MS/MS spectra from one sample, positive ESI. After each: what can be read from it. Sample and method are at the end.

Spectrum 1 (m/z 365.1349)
138.0548,31 C7H8NO2+
164.0713,42 C9H10NO2+
166.0515,37
182.0818,35 C9H12NO3+
208.0611,38 C10H10NO4+
226.0863,71 C14H12NO2+
227.0814,21 C13H11N2O2+
240.0971,26
241.0964,94 C14H13N2O2+
255.1152,21
256.0988,42 C15H14NO3+
259.1085,24 C14H15N2O3+
268.0929,35
269.0953,40
283.1079,42 C16H15N2O3+ (CH6O4 lost)
284.0919,51 C16H14NO4+ (CH7NO3 lost)
286.1060,27 C16H16NO4+ (CH5NO3 lost)
287.1019,79 C15H15N2O4+ (C2H6O3 lost)
301.1170,76 C16H17N2O4+ (CH2O2 + H2O lost)
319.1264,38 C16H19N2O5+ (CH2O2 lost)
347.1225,100 C17H19N2O6+ (H2O lost)
348.1263,32
ID: Best ion formula, uncertain: C17H21N2O7+. Another ion of the same compound would help confirm this. Retention 167 s.

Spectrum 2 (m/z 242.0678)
105.0730,7
121.0331,4
122.0614,28 C7H8NO+
123.0626,10
126.0933,12
149.0930,4
150.0556,100 C8H8NO2+ (C2H4O4 lost)
151.0601,5
152.0644,6
164.0712,6 C9H10NO2+ (CH2O4 lost)
168.0694,5
178.0498,10 C9H8NO3+ (CH2O2 + H2O lost)
182.0257,4
182.0834,12
195.1504,8
196.0604,25 C9H10NO4+ (CH2O2 lost)
197.0613,8
197.0991,5
209.0598,4
213.0706,5
224.0539,13 C10H10NO5+ (H2O lost)
225.1036,5
ID: Best ion formula, uncertain: C10H12NO6+. Retention 142 s.
Possible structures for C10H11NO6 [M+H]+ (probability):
COc1cc(CC(=O)O)c([N+](=O)[O-])cc1OC (0.40)
not listed (0.60)

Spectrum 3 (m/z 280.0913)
104.1074,46 C5H14NO+
105.1025,5
149.0274,6
194.0872,5
216.1090,16
219.1107,6
221.0181,100 C5H11NaO6P+ (C3H9N lost)
222.0215,10
262.1163,5
278.1156,5
ID: Tentatively Glycero-3-phosphocholine, C[N+](C)(C)CCOP(=O)([O-])OCC(O)CO (C8H20NO6P, [M+Na]+). Class: Glycerophospholipids. Retention 48 s.
Possible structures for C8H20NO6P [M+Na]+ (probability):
Glycero-3-phosphocholine, C[N+](C)(C)CCOP(=O)([O-])OCC(O)CO (0.58)
beta-glycerylphosphocholine, C[N+](C)(C)CCOP(=O)([O-])OC(CO)CO (0.09)
not listed (0.33)

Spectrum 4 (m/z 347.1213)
138.0556,38 C7H8NO2+
164.0712,33 C9H10NO2+
166.0534,22
182.0802,27 C9H12NO3+
208.0600,37 C10H10NO4+
213.0977,28
215.0802,23 C12H11N2O2+
226.0877,62 C14H12NO2+
240.1003,40 C15H14NO2+
241.0953,100 C14H13N2O2+
253.0936,30
255.1057,31
256.0571,23 C14H10NO4+ (C3H9NO2 lost)
256.0987,28 C15H14NO3+ (C2H5NO3 lost)
258.1089,23
268.0948,31 C16H14NO3+ (CH5NO3 lost)
269.0925,34 C15H13N2O3+ (C2H6O3 lost)
283.1088,34 C16H15N2O3+ (CH2O2 + H2O lost)
286.1117,29
287.1006,65 C15H15N2O4+ (C2H4O2 lost)
301.1178,47 C16H17N2O4+ (CH2O2 lost)
347.1185,40
ID: C17H19N2O6+; most likely C17H18N2O6 as [M+H]+. No structure assigned. Retention 163 s.

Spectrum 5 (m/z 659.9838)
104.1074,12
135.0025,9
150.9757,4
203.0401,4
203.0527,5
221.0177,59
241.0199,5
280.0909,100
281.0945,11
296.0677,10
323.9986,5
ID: Likely inorganic or metal-containing ion. This scan alone may not settle the call. Retention 21 s.

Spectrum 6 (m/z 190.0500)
96.0778,6
112.0307,6
115.0575,6
116.0462,10
134.0576,6
144.0475,20
162.0236,9
162.0560,100 C9H8NO2+ (CO lost)
163.0605,14
164.0934,6
172.0032,7
172.0945,6
ID: C10H8NO3+; most likely C10H7NO3 as [M+H]+. No structure assigned. This scan alone may not settle the call. Retention 94 s.
Possible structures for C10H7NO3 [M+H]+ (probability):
Kynurenic acid, O=C(O)c1cc(=O)c2ccccc2[nH]1 (0.25)
8-hydroxy-2-quinolinecarboxylic acid, O=C(O)c1ccc2cccc(O)c2n1 (0.07)
not listed (0.68)

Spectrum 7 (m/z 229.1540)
96.0759,4
114.0543,8 C5H8NO2+
114.0931,3
116.0726,4
124.0783,10
142.0871,81 C7H12NO2+ (C4H9NO lost)
143.0908,10
183.1122,3 C9H15N2O2+ (C2H6O lost)
229.1555,100 C11H21N2O3+ precursor
ID: Tentatively Tmap, CC(C(=O)N1CCCC1C(=O)[O-])[N+](C)(C)C (C11H20N2O3, [M+H]+). This scan alone may not settle the call. Retention 24 s.
Possible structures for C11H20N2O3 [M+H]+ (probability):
Tmap, CC(C(=O)N1CCCC1C(=O)[O-])[N+](C)(C)C (0.67)
not listed (0.33)

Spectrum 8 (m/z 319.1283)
152.0695,10 C8H10NO2+
160.0733,10
161.0798,19 C7H13O4+
200.0729,25
205.0942,16
218.0768,14
226.0895,10
229.1052,11
240.0914,10
241.0868,15 C15H13O3+ (CH6N2O2 lost)
247.1036,13
255.1128,67 C15H15N2O2+ (CH2O2 + H2O lost)
256.0696,11
256.1274,11
259.1050,100 C14H15N2O3+ (C2H4O2 lost)
260.1051,14
274.1160,10
275.1034,15 C14H15N2O4+ (C2H4O lost)
275.1479,29
276.1574,11
301.1160,30 C16H17N2O4+ (H2O lost)
302.1208,18
ID: Best ion formula, uncertain: C16H19N2O5+. Retention 165 s.
Possible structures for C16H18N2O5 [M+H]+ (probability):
CCCCN1C(=O)C(O)=C(C(C)=O)C1c1ccccc1[N+](=O)[O-] (0.08)
C=CC1=C(C)C(=CC2(O)NC(=O)C(CCC(=O)O)=C2C)NC1=O (0.03)
not listed (0.89)

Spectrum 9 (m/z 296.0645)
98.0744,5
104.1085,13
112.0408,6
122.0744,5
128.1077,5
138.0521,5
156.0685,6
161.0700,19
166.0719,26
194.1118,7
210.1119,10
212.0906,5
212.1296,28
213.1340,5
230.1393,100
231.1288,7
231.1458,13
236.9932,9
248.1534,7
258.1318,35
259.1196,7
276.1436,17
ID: Small ions: 112.0408 C5H6NO2+, 104.1085 C5H14NO+. Formula: undetermined. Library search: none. Retention 29 s.

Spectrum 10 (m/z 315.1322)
182.0938,21
199.1271,21
200.1058,23 C13H14NO+
210.0917,100 C14H12NO+
211.0945,23
212.1031,21
216.0992,18 C13H14NO2+ (C4H5NO2 lost)
224.1027,39
225.1093,19
226.0869,39 C14H12NO2+ (C3H7NO2 lost)
226.1181,18
227.1193,41 C14H15N2O+ (C3H4O3 lost)
228.1075,18
236.1064,25 C16H14NO+ (CH5NO3 lost)
238.0877,28 C15H12NO2+ (C2H7NO2 lost)
241.1333,19 C15H17N2O+ (C2H2O3 lost)
255.1113,96 C15H15N2O2+ (C2H4O2 lost)
269.1314,30
270.1138,34 C16H16NO3+ (CH3NO lost)
271.0962,24 C16H15O4+ (CH4N2 lost)
297.1160,22
313.0795,22
ID: C17H19N2O4+; most likely C17H18N2O4 as [M+H]+. No structure assigned. Retention 155 s.

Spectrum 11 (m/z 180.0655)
105.0347,100 C7H5O+ benzoyl
106.0402,21
109.0447,5
122.0554,5
124.0436,8
134.0611,34 C8H8NO+ (CH2O2 lost)
134.0842,6
135.0507,6
136.0750,7 C8H10NO+ (CO2 lost)
153.1347,7
161.0737,17
162.0603,7
ID: Likely Hippuric acid, O=C(O)CNC(=O)c1ccccc1 (C9H9NO3, [M+H]+). Class: Benzene and substituted derivatives. Retention 81 s.
Possible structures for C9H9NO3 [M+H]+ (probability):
Hippuric acid, O=C(O)CNC(=O)c1ccccc1 (0.87)
not listed (0.13)

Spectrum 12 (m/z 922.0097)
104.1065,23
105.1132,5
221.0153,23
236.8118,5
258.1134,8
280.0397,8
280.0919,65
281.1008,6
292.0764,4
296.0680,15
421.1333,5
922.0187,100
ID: Small ions: 105.1132 C3H13N4+, 104.1065 C5H14NO+. Formula: undetermined. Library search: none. Retention 35 s.

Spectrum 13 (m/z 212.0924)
96.0808,11 C6H10N+
103.0552,4 C8H7+
106.0665,13 C7H8N+
107.0671,7
120.0806,8 C8H10N+ (C2H4O4 lost)
121.0854,7
134.0603,41 C8H8NO+ (C2H6O3 lost)
135.0660,10
148.0728,6
149.0846,6
152.0709,100 C8H10NO2+ (C2H4O2 lost)
153.0742,10
167.0661,5
185.0728,12
194.0811,9 C10H12NO3+ (H2O lost)
ID: Best ion formula, uncertain: C10H14NO4+. Retention 152 s.

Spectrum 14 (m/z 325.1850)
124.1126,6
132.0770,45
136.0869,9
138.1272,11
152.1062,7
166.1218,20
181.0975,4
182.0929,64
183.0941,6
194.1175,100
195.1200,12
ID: Small ions: 124.1126 C8H14N+. Tentative formulas, best first: C15H25N4O4+ (score 0.08, explains 89%). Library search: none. Retention 158 s.

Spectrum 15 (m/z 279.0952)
108.0429,7 C6H6NO+
124.0870,7
134.0611,11 C8H8NO+
156.0147,6
162.0555,8 C9H8NO2+
187.0872,22 C11H11N2O+ (C2H4O4 lost)
204.0439,17
213.1112,4
215.0817,100 C12H11N2O2+ (CH2O2 + H2O lost)
216.0861,15
243.0767,41 C13H11N2O3+ (2 H2O lost)
244.0790,5
261.0877,5 C13H13N2O4+ (H2O lost)
ID: C13H15N2O5+; most likely C13H14N2O5 as [M+H]+. No structure assigned. Retention 147 s.

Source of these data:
Source given for the study: animalia
MS platform: maXis
Preparation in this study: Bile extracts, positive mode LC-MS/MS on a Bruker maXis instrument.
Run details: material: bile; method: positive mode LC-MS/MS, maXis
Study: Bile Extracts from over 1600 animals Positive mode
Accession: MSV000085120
